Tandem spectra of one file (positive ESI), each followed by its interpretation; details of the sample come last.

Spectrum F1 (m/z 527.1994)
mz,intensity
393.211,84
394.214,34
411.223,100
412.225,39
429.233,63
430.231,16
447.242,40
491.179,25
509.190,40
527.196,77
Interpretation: Losses from the precursor: H2O to 509.190, 2 H2O to 491.179, SO3 to 447.242. Tentative formulas, best first: C23H35N4O6S2+ (score 0.21, explains 73%). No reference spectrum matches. tR 4.9 min.

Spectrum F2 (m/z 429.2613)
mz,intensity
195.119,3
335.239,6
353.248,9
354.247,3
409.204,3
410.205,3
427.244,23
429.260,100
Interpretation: Composition C24H38NaO5+; not identified further. tR 5.0 min.

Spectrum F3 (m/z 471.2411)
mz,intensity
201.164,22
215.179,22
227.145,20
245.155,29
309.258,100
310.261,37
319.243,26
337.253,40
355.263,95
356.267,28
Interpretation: C24H39O7S+; most likely C24H38O7S as [M+H]+. No structure assigned. tR 5.1 min.

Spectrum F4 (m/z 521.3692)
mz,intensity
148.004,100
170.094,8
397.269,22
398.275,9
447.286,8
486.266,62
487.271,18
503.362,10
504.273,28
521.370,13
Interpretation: C28H49N4O5+; most likely C28H48N4O5 as [M+H]+. No structure assigned. This scan alone may not settle the call. Confidence 0.88. tR 5.1 min.
Fragment ions: m/z 521.370 C28H49N4O5+ (precursor) | m/z 447.286 C25H39N2O5+ loss of C3H10N2 | m/z 397.269 C21H37N2O5+ loss of C7H12N2
Ranked candidates for C28H48N4O5 [M+H]+: CCCCCCC(O)CC=CCCCCCCCC(=O)NCCC(=O)NC(Cc1cncn1C)C(=O)O (in silico): 0.11 | none of these: 0.89

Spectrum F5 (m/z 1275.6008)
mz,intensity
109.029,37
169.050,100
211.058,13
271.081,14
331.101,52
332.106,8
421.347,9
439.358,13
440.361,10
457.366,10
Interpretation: [M+H]+ of C61H94O28; probably Soyasaponin Af, CC(=O)OCC1OC(OC2C(O)COC(OC3C(O)C(C)(C)CC4C5=CCC6C7(C)CCC(OC8OC(C(=O)O)C(O)C(O)C8OC8OC(CO)C(O)C(O)C8O)C(C)(CO)C7CCC6(C)C5(C)CCC43C)C2O)C(OC(C)=O)C(OC(C)=O)C1OC(C)=O or a near isomer. Confidence 0.78. tR 5.2 min.
Fragment ions: m/z 439.358 C30H47O2+ | m/z 421.347 C30H45O+ | m/z 271.081 C12H15O7+ | m/z 169.050 C8H9O4+ | m/z 109.029 C6H5O2+
Ranked candidates for C61H94O28 [M+H]+: Soyasaponin Af, CC(=O)OCC1OC(OC2C(O)COC(OC3C(O)C(C)(C)CC4C5=CCC6C7(C)CCC(OC8OC(C(=O)O)C(O)C(O)C8OC8OC(CO)C(O)C(O)C8O)C(C)(CO)C7CCC6(C)C5(C)CCC43C)C2O)C(OC(C)=O)C(OC(C)=O)C1OC(C)=O: 0.78 | none of these: 0.22

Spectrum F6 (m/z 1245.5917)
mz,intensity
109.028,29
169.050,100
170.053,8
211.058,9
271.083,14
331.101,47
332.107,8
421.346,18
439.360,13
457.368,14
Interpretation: [M+H]+ of C60H92O27; a weak lead is Soyasaponin Ah, CC(=O)OCC1OC(OC2C(O)COC(OC3C(O)C(C)(C)CC4C5=CCC6C7(C)CCC(OC8OC(C(=O)O)C(O)C(O)C8OC8OCC(O)C(O)C8O)C(C)(CO)C7CCC6(C)C5(C)CCC43C)C2O)C(OC(C)=O)C(OC(C)=O)C1OC(C)=O or something close to it. Confidence 0.69. tR 5.2 min.
Fragment ions: m/z 457.368 C30H49O3+ | m/z 421.346 C30H45O+ | m/z 169.050 C8H9O4+ | m/z 109.028 C6H5O2+
Ranked candidates for C60H92O27 [M+H]+: Soyasaponin Ah, CC(=O)OCC1OC(OC2C(O)COC(OC3C(O)C(C)(C)CC4C5=CCC6C7(C)CCC(OC8OC(C(=O)O)C(O)C(O)C8OC8OCC(O)C(O)C8O)C(C)(CO)C7CCC6(C)C5(C)CCC43C)C2O)C(OC(C)=O)C(OC(C)=O)C1OC(C)=O: 0.69 | none of these: 0.31

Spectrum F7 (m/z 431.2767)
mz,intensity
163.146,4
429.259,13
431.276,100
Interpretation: Ion formula probably C24H40NaO5+. This scan alone may not settle the call. tR 5.3 min.

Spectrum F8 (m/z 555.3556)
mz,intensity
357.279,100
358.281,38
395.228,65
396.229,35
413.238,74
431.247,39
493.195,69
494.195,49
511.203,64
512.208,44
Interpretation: [M+H]+ of C30H50O9; a weak lead is CC(CCC(=O)O)C1CCC2C3CCC4CC(OC5OC(CO)C(O)C(O)C5O)CCC4(C)C3CC(O)C12C or something close to it. Much of the strong signal is not assigned to this ion. tR 5.3 min.

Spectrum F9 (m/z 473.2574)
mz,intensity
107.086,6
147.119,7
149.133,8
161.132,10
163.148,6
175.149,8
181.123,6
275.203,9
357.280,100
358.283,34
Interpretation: Composition C24H41O7S+; not identified further. tR 5.4 min.

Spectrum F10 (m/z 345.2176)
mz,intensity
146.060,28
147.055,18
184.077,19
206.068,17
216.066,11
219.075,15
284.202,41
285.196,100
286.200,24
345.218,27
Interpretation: C20H29N2O3+; most likely C20H28N2O3 as [M+H]+. No structure assigned. Confidence 0.85. tR 5.5 min.
Fragment ions: m/z 345.218 C20H29N2O3+ (precursor) | m/z 285.196 C18H25N2O+ loss of C2H4O2 | m/z 216.066 C12H10NO3+ loss of C8H19N | m/z 206.068 C10H10N2O3+• | m/z 184.077 C12H10NO+ loss of C8H19NO2 | m/z 147.055 C8H7N2O+ loss of C12H22O2 | m/z 146.060 C9H8NO+ loss of C11H21NO2

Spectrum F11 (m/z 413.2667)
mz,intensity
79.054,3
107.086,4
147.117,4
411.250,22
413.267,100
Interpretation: C24H38NaO4+; most likely C24H38O4 as [M+Na]+. No structure assigned. tR 5.6 min.

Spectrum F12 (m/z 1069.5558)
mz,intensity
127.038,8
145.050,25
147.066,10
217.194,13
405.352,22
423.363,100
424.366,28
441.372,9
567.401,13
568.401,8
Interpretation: [M+H]+ of C54H84O21; probably Soyasaponin bg, CC1=C(O)C(=O)CC(OC2CC(C)(C)CC3C4=CCC5C6(C)CCC(OC7OC(C(=O)O)C(O)C(O)C7OC7OC(CO)C(O)C(O)C7OC7OC(C)C(O)C(O)C7O)C(C)(CO)C6CCC5(C)C4(C)CCC23C)O1 or a near isomer. Confidence 0.72. tR 5.7 min.
Fragment ions: m/z 441.372 C30H49O2+ | m/z 423.363 C30H47O+ | m/z 405.352 C30H45+ | m/z 217.194 C16H25+ | m/z 147.066 C6H11O4+ | m/z 145.050 C6H9O4+ | m/z 127.038 C6H7O3+
Ranked candidates for C54H84O21 [M+H]+: Soyasaponin bg, CC1=C(O)C(=O)CC(OC2CC(C)(C)CC3C4=CCC5C6(C)CCC(OC7OC(C(=O)O)C(O)C(O)C7OC7OC(CO)C(O)C(O)C7OC7OC(C)C(O)C(O)C7O)C(C)(CO)C6CCC5(C)C4(C)CCC23C)O1: 0.72 | none of these: 0.28

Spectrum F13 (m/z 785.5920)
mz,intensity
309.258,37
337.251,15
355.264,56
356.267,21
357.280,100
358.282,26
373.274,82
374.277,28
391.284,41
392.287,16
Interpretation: Ion formula probably C48H81O8+. Confidence 0.58. tR 5.8 min.
Fragment ions: m/z 391.284 C24H39O4+ | m/z 373.274 C24H37O3+ | m/z 357.280 C24H37O2+ | m/z 355.264 C24H35O2+ | m/z 309.258 C23H33+

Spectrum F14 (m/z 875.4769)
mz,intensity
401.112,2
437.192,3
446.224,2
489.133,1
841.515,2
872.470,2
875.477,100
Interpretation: Ion formula probably C45H72NaO15+. This scan alone may not settle the call. tR 5.9 min.

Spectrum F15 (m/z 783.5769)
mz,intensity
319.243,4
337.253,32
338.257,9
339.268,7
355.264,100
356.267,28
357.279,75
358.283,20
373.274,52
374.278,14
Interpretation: [M+H]+ of C48H78O8; a weak lead is CC(CCC(=O)O)C1CCC2C3C(O)CC4CC(OC(=O)CCC(C)C5CCC6C7C(O)CC8CC(O)CCC8(C)C7CC(O)C56C)CCC4(C)C3CCC12C or something close to it. Confidence 0.52. tR 6.1 min.
Fragment ions: m/z 373.274 C24H37O3+ | m/z 357.279 C24H37O2+ | m/z 355.264 C24H35O2+ | m/z 339.268 C24H35O+ | m/z 337.253 C24H33O+ | m/z 319.243 C24H31+
Ranked candidates for C48H78O8 [M+H]+: CC(CCC(=O)O)C1CCC2C3C(O)CC4CC(OC(=O)CCC(C)C5CCC6C7C(O)CC8CC(O)CCC8(C)C7CC(O)C56C)CCC4(C)C3CCC12C: 0.38 | CC(CCC(=O)OC1CCC2(C)C(C1)CC(O)C1C2CC(O)C2(C)C(C(C)CCC(=O)O)CCC12)C1CCC2C3CCC4CC(O)CCC4(C)C3CC(O)C12C: 0.10 | CC(CCC(=O)OC1CCC2(C)C(C1)CC(O)C1C2CC(O)C2(C)C(C(C)CCC(=O)O)CCC12)C1CCC2C3C(O)CC4CC(O)CCC4(C)C3CCC12C: 0.07 | none of these: 0.45

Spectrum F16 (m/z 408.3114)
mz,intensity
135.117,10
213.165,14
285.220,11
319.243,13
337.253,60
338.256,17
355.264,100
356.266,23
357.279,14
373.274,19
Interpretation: [M+NH4]+ of C24H38O4; a weak lead is 7alpha-hydroxy-3-oxo-5beta-cholan-24-oate, CC(CCC(=O)O)C1CCC2C3C(O)CC4CC(=O)CCC4(C)C3CCC12C or something close to it. Confidence 0.68. tR 6.2 min.
Fragment ions: m/z 373.274 C24H37O3+ loss of H2O + NH3 | m/z 355.264 C24H35O2+ loss of 2 H2O + NH3 | m/z 337.253 C24H33O+ loss of H9NO3 | m/z 319.243 C24H31+ loss of H11NO4 | m/z 213.165 C16H21+ loss of C8H21NO4 | m/z 135.117 C10H15+
Ranked candidates for C24H38O4 [M+NH4]+: 7alpha-hydroxy-3-oxo-5beta-cholan-24-oate, CC(CCC(=O)O)C1CCC2C3C(O)CC4CC(=O)CCC4(C)C3CCC12C: 0.41 | 12alpha-hydroxy-3-oxo-5beta-cholan-24-oate, CC(CCC(=O)O)C1CCC2C3CCC4CC(=O)CCC4(C)C3CC(O)C12C: 0.24 | 3beta-Hydroxy-11-oxo-5beta-cholan-24-oic Acid, CC(CCC(=O)O)C1CCC2C3CCC4CC(O)CCC4(C)C3C(=O)CC12C: 0.06 | CC(CCC(=O)O)C1CCC2C3CC(=O)C4CC(O)CCC4(C)C3CCC12C: 0.05 | none of these: 0.24

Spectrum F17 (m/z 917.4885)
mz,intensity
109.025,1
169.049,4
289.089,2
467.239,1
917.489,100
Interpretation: Ion formula probably C47H74NaO16+. This scan alone may not settle the call. Confidence 0.82. tR 6.3 min.
Fragment ions: m/z 917.489 C47H74NaO16+ (precursor) | m/z 467.239 C35H31O+ | m/z 289.089 C10H18NaO8+ | m/z 169.049 C8H9O4+ | m/z 109.025 C4H6NaO2+

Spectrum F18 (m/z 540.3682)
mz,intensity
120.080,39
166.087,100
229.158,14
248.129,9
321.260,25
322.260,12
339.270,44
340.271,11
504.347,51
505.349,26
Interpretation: Likely Phe-DCA, CC(CCC(=O)NC(Cc1ccccc1)C(=O)O)C1CCC2C3CCC4CC(O)CCC4(C)C3CC(O)C12C (C33H49NO5, [M+H]+). Confidence 0.72. tR 6.4 min.
Fragment ions: m/z 504.347 C33H46NO3+ loss of 2 H2O | m/z 339.270 C24H35O+ | m/z 322.260 C16H36NO5+ | m/z 248.129 C14H18NO3+ from *C(C)CCC(=O)NC(Cc1ccccc1)C(=O)O | m/z 166.087 C9H12NO2+ from *NC(Cc1ccccc1)C(=O)O | m/z 120.080 C8H10N+ phenylalanine immonium
Ranked candidates for C33H49NO5 [M+H]+: Phe-DCA, CC(CCC(=O)NC(Cc1ccccc1)C(=O)O)C1CCC2C3CCC4CC(O)CCC4(C)C3CC(O)C12C: 0.72 | Phenylalanine conjugated chenodeoxycholic acid, CC(CCC(=O)NC(Cc1ccccc1)C(=O)O)C1CCC2C3C(O)CC4CC(O)CCC4(C)C3CCC12C: 0.04 | none of these: 0.24

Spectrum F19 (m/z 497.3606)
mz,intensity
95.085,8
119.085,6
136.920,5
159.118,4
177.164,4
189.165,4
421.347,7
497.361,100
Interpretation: Ion formula probably C30H50NaO4+. Confidence 0.72. tR 6.5 min.
Fragment ions: m/z 497.361 C30H50NaO4+ (precursor) | m/z 421.347 C30H45O+ loss of H5NaO3 | m/z 189.165 C14H21+ | m/z 177.164 C13H21+ | m/z 159.118 C12H15+ | m/z 119.085 C9H11+ | m/z 95.085 C7H11+
Ranked candidates for C30H50O4 [M+Na]+: CC12CCC3C(C)(CO)C(O)CCC3(C)C1CCC1C(=CCC3C(C)(C)C(O)C(O)CC13C)C2: 0.11 | tetrahydroxysqualene, CC(=CCCC=C(C)CCC=C(C)CCC=C(CO)CO)CCC=C(C)CCC=C(CO)CO: 0.04 | Sterenoid L, CC(CCC(O)C(C)(C)O)C1CCC2(C)C3=C(CC2C1(C)O)C1(C)CCC(=O)C(C)(C)C1CC3: 0.04 | none of these: 0.81

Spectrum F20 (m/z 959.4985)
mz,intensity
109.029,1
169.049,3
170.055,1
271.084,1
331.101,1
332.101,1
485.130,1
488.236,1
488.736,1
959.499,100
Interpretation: Ion formula probably C49H76NaO17+. This scan alone may not settle the call. Confidence 0.83. tR 6.7 min.
Fragment ions: m/z 959.499 C49H76NaO17+ (precursor) | m/z 488.236 C34H32O3+• | m/z 332.101 C19H17NaO4+• | m/z 331.101 C12H20NaO9+ | m/z 169.049 C8H9O4+ | m/z 109.029 C6H5O2+

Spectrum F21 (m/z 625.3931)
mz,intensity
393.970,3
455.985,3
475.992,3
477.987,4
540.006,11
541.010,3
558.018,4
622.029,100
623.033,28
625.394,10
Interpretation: Ion formula probably C34H57O10+. This spectrum alone may not be enough to confirm it. Much of the strong signal is not assigned to this ion. tR 6.8 min.

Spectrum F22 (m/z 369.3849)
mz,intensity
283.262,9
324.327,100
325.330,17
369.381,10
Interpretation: [M+H]+ of C23H48N2O; probably Stearamidopropyl dimethylamine, CCCCCCCCCCCCCCCCCC(=O)NCCCN(C)C or a near isomer. Class: Fatty Acyls. Confidence 0.80. tR 7.3 min.
Fragment ions: m/z 369.381 C23H49N2O+ (precursor) | m/z 324.327 C21H42NO+ loss of C2H7N
Ranked candidates for C23H48N2O [M+H]+: Stearamidopropyl dimethylamine, CCCCCCCCCCCCCCCCCC(=O)NCCCN(C)C: 0.80 | none of these: 0.20

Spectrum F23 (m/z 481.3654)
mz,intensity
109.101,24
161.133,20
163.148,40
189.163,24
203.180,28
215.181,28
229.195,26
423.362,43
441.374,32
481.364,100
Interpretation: C30H50NaO3+; most likely C30H50O3 as [M+Na]+. No structure assigned. Confidence 0.86. tR 7.4 min.
Fragment ions: m/z 481.364 C30H50NaO3+ (precursor) | m/z 441.374 C30H49O2+ loss of HNaO | m/z 423.362 C30H47O+ loss of H3NaO2 | m/z 229.195 C17H25+ | m/z 203.180 C15H23+ | m/z 189.163 C14H21+ | m/z 163.148 C12H19+ | m/z 161.133 C12H17+ | m/z 109.101 C8H13+

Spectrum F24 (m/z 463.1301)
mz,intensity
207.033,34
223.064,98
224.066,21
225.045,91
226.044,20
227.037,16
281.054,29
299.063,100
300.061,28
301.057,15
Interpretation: No confident formula. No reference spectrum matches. tR 7.8 min.

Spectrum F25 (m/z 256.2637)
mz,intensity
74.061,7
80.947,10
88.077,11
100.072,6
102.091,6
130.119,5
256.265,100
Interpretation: Composition C16H34NO+; not identified further. tR 7.9 min.

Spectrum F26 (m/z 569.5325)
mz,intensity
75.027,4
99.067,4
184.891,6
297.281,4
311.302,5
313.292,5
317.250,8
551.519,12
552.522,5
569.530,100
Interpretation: Likely inorganic or metal-containing ion. This scan alone may not settle the call. Confidence 0.78. tR 8.5 min.

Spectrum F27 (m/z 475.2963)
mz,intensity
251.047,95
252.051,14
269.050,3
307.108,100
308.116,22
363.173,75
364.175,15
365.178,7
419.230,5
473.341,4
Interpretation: C28H44O4P+; most likely C28H43O4P as [M+H]+. No structure assigned. Class: Organic phosphoric acids and derivatives. Confidence 0.90. tR 8.5 min.
Fragment ions: m/z 363.173 C20H28O4P+ loss of C8H16 | m/z 251.047 C12H12O4P+
Ranked candidates for C28H43O4P [M+H]+: bis(2,4-ditert-butylphenyl) hydrogen phosphate, CC(C)(C)c1ccc(OP(=O)(O)Oc2ccc(C(C)(C)C)cc2C(C)(C)C)c(C(C)(C)C)c1: 0.30 | bis(2,6-ditert-butylphenyl) hydrogen phosphate, CC(C)(C)c1cccc(C(C)(C)C)c1OP(=O)(O)Oc1c(C(C)(C)C)cccc1C(C)(C)C: 0.07 | CC(C)(C)CC(C)(C)c1ccc(OP(=O)(O)Oc2ccc(C(C)(C)CC(C)(C)C)cc2)cc1: 0.04 | bis(3,5-ditert-butylphenyl) hydrogen phosphate, CC(C)(C)c1cc(OP(=O)(O)Oc2cc(C(C)(C)C)cc(C(C)(C)C)c2)cc(C(C)(C)C)c1: 0.03 | none of these: 0.56

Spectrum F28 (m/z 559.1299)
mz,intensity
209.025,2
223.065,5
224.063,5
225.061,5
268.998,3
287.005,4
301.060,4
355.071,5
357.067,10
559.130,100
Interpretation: Likely siloxane background ion. This scan alone may not settle the call. Confidence 0.89. tR 8.5 min.

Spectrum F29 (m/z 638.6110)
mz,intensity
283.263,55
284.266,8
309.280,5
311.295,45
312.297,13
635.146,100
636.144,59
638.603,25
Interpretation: Ion formula probably C40H80NO4+. This scan alone may not settle the call. Much of the strong signal is not assigned to this ion. tR 9.0 min.

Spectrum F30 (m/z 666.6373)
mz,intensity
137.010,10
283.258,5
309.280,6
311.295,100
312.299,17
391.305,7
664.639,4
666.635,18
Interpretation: Ion formula probably C42H84NO4+. Confidence 0.64. tR 9.1 min.
Fragment ions: m/z 666.635 C42H84NO4+ (precursor) | m/z 311.295 C20H39O2+ | m/z 309.280 C20H37O2+
Ranked candidates for C42H84NO4 [M]+: dimethylbis[2-(octadecanoyloxy)ethyl]azanium, CCCCCCCCCCCCCCCCCC(=O)OCC[N+](C)(C)CCOC(=O)CCCCCCCCCCCCCCCCC: 0.30 | none of these: 0.70

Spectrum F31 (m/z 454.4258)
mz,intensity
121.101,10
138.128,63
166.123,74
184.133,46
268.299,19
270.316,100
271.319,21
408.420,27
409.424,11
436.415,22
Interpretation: [M+H]+ of C28H55NO3; a weak lead is 10-(octadecylamino)-10-oxodecanoic acid, CCCCCCCCCCCCCCCCCCNC(=O)CCCCCCCCC(=O)O or something close to it. Confidence 0.69. tR 9.3 min.
Fragment ions: m/z 436.415 C28H54NO2+ loss of H2O | m/z 408.420 C27H54NO+ loss of CH2O2 | m/z 270.316 C18H40N+ loss of C10H16O3 | m/z 268.299 C18H38N+ loss of C10H18O3 | m/z 184.133 C10H18NO2+ | m/z 166.123 C10H16NO+ | m/z 138.128 C9H16N+ | m/z 121.101 C9H13+
Ranked candidates for C28H55NO3 [M+H]+: 10-(octadecylamino)-10-oxodecanoic acid, CCCCCCCCCCCCCCCCCCNC(=O)CCCCCCCCC(=O)O: 0.69 | none of these: 0.31

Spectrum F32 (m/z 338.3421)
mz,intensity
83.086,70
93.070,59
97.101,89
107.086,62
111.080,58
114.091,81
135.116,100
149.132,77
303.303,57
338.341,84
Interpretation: C22H44NO+; most likely C22H43NO as [M+H]+. No structure assigned. Confidence 0.96. tR 9.3 min.
Fragment ions: m/z 338.341 C22H44NO+ (precursor) | m/z 149.132 C11H17+ loss of C11H27NO | m/z 135.116 C10H15+ | m/z 114.091 C6H12NO+ | m/z 111.080 C7H11O+ | m/z 107.086 C8H11+ | m/z 97.101 C7H13+ | m/z 93.070 C7H9+ | m/z 83.086 C6H11+

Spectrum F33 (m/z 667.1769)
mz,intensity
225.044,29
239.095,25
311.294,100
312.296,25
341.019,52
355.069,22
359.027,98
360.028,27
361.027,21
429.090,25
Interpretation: Likely siloxane background ion. Confidence 0.95. tR 9.5 min.

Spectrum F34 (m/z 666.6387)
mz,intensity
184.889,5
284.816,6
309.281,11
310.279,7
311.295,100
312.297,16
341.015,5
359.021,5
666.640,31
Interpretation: Likely siloxane background ion. This scan alone may not settle the call. Confidence 0.90. tR 9.6 min.

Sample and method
Organism or sample type: Acinonyx jubatus
Instrument: maXis
Material: feces
Method: C18 UHPLC, maXis Q-TOF, positive mode
Treatment: diet transition phase 2
Extract: 50% methanol
Dataset: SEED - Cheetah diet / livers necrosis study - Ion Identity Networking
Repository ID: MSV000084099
